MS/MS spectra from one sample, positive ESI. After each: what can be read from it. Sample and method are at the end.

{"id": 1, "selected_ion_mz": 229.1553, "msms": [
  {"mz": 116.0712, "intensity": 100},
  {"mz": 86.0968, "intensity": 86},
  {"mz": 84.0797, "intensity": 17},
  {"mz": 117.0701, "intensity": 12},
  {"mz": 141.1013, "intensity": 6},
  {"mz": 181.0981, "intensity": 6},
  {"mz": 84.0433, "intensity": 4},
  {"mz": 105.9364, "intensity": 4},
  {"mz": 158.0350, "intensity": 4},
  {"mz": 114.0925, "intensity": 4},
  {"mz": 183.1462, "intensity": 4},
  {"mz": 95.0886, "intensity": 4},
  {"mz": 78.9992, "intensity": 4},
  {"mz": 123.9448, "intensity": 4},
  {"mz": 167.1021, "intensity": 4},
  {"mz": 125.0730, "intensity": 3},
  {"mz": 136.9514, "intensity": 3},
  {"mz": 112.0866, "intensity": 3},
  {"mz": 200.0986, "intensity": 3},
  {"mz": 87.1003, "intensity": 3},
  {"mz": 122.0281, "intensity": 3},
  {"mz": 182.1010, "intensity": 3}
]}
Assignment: Ion C11H21N2O3+, likely [M+H]+ of C11H20N2O3; structure open. Likely class: Carboxylic acids and derivatives. This scan alone may not settle the call. RT = 2.2 min

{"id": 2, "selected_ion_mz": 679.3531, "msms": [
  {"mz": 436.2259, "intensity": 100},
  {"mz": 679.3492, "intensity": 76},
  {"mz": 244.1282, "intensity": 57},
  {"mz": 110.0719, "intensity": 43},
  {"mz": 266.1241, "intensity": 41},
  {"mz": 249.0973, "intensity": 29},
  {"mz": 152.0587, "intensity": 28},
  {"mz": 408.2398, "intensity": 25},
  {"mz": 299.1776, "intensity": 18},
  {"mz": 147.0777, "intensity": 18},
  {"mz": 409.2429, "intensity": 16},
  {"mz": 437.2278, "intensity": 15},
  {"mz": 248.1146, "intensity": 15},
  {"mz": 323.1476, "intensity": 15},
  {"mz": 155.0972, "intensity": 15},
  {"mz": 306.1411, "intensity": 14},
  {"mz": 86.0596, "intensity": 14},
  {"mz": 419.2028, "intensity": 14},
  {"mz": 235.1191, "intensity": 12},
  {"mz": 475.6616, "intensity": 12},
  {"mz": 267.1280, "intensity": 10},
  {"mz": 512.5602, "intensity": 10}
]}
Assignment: Peaks explained: 110.0719 C5H8N3+, 86.0596 C4H8NO+. Best ion formula, uncertain: C29H47N10O9+. RT = 2.2 min.
Structure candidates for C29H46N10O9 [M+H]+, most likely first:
  CC(C)CC(NC(=O)CNC(=O)C(CCC(N)=O)NC(=O)C(N)Cc1cnc[nH]1)C(=O)N1CCCC1C(=O)NC(CCC(N)=O)C(=O)O: 0.39
  something else: 0.61

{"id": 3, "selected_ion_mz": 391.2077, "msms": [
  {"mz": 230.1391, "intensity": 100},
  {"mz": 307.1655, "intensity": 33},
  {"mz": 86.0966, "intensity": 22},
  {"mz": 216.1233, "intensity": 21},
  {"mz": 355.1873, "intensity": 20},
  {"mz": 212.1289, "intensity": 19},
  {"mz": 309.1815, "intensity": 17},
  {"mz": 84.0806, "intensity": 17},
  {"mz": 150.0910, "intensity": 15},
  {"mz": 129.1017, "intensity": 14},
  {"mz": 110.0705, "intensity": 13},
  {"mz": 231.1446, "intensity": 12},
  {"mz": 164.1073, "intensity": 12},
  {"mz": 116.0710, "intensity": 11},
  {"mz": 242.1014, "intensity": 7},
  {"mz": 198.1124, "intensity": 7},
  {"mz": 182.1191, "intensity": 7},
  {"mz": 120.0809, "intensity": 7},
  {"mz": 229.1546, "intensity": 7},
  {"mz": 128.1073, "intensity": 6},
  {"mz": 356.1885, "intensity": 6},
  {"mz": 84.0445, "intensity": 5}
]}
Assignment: Neutral losses: 2 H2O to 355.1873. Ion C17H31N2O8+, likely [M+H]+ of C17H30N2O8; structure open. Likely class: Carboxylic acids and derivatives. This scan alone may not settle the call. RT = 2.3 min.
Structure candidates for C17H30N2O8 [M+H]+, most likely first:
  CC(C)CC(NCC(=O)C(O)C(O)C(O)CO)C(=O)N1CCCC1C(=O)O (in silico): 0.16
  something else: 0.84

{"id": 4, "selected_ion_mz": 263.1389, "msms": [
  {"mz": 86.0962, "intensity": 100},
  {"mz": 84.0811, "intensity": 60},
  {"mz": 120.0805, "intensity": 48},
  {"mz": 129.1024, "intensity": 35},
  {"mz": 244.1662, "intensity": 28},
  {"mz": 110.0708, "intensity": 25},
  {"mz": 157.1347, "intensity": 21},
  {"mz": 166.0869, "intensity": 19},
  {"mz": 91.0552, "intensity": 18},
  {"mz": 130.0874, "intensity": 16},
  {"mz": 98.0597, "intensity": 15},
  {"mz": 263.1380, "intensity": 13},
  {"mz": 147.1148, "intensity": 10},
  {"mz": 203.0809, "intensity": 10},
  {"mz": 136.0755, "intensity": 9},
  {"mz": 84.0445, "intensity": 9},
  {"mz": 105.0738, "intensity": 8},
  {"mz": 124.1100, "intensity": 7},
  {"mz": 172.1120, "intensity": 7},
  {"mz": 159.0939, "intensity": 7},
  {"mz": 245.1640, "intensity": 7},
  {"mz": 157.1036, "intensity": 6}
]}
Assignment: Ion C14H19N2O3+, likely [M+H]+ of C14H18N2O3; structure open. Likely class: Carboxylic acids and derivatives. This scan alone may not settle the call. RT = 2.3 min.
Structure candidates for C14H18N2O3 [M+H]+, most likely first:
  Prolylyphenylalanine, O=C(O)C(Cc1ccccc1)NC(=O)C1CCCN1: 0.24
  something else: 0.76

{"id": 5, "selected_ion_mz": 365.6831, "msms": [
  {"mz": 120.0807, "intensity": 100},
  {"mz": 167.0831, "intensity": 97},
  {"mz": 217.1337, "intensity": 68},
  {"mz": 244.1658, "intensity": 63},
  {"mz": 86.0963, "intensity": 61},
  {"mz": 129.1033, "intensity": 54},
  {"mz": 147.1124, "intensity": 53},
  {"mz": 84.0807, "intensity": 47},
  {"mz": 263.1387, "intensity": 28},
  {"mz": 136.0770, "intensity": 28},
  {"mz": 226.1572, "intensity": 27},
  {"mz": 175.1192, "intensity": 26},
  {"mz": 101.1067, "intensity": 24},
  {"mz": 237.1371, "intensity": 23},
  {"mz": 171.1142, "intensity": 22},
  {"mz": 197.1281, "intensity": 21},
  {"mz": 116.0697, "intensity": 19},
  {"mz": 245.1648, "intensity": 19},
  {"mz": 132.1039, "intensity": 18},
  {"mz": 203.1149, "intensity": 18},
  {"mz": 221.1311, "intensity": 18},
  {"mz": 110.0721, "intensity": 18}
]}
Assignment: Low-mass fragments fit 147.1124 C6H15N2O2+, 120.0807 C8H10N+, 101.1067 C5H13N2+, 86.0963 C5H12N+, 84.0807 C5H10N+. RT = 2.4 min

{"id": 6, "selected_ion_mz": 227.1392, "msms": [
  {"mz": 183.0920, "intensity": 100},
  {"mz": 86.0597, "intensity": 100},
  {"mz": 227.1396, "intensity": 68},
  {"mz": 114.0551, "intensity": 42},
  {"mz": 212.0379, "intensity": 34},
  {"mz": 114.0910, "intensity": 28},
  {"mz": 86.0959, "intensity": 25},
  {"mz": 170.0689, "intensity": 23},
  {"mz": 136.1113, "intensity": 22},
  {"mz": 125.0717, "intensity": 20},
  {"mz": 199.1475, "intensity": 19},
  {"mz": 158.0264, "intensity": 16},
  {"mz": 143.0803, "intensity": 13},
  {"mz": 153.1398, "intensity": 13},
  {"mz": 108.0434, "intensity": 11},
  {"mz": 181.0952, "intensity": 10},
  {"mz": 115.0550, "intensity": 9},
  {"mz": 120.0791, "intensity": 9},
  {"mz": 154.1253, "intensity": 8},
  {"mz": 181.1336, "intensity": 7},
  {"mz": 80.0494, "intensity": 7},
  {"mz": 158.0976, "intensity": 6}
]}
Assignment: Neutral losses: C2H2O3 to 153.1398. Main product ions: 136.1113 C9H14N+, 125.0717 C6H9N2O+, 114.0910 C6H12NO+, 114.0551 C5H8NO2+, 86.0959 C5H12N+, 86.0597 C4H8NO+. Composition C11H19N2O3+; not identified further. Likely class: Carboxylic acids and derivatives. RT = 2.5 min

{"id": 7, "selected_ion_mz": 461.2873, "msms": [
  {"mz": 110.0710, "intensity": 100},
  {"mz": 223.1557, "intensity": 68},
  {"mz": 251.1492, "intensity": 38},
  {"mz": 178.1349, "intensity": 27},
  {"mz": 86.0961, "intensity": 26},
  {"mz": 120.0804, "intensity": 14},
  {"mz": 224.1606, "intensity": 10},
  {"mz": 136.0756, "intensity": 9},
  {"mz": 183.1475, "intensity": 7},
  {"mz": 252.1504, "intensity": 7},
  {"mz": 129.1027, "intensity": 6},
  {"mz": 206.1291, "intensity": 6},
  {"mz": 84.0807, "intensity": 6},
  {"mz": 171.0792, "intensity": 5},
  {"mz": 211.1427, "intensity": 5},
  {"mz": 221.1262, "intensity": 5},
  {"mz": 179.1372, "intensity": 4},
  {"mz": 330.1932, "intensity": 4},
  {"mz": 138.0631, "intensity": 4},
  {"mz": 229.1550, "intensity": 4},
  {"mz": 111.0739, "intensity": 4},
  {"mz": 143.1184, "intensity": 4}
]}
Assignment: Low-mass fragments fit 129.1027 C6H13N2O+, 120.0804 C8H10N+, 110.0710 C5H8N3+, 86.0961 C5H12N+, 84.0807 C5H10N+. RT = 2.5 min

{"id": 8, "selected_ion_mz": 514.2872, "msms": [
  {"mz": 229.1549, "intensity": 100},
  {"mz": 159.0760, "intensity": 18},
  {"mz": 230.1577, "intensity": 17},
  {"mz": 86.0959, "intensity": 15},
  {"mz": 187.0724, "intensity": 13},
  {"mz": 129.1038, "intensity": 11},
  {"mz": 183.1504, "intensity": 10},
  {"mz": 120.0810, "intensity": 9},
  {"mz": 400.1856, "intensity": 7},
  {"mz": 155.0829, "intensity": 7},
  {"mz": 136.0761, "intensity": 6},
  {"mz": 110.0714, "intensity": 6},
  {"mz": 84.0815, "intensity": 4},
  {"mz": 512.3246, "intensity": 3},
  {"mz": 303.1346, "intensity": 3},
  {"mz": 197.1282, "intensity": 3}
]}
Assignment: Peaks explained: 229.1549 C11H21N2O3+, 159.0760 C6H11N2O3+. Ion C23H40N5O8+, likely [M+H]+ of C23H39N5O8; structure open. RT = 2.6 min

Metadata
Species: Lachnospiraceae bacterium oral taxon 500
Instrument: maXis
Run details: material: bacterial culture; extract: methanol; strain: Lachnospiraceae sp. F0167; medium: reinforced clostridial medium with bile salts; time: 72 h anaerobic incubation; method: polar C18 reverse phase, positive ESI, maXis Q-ToF
Title: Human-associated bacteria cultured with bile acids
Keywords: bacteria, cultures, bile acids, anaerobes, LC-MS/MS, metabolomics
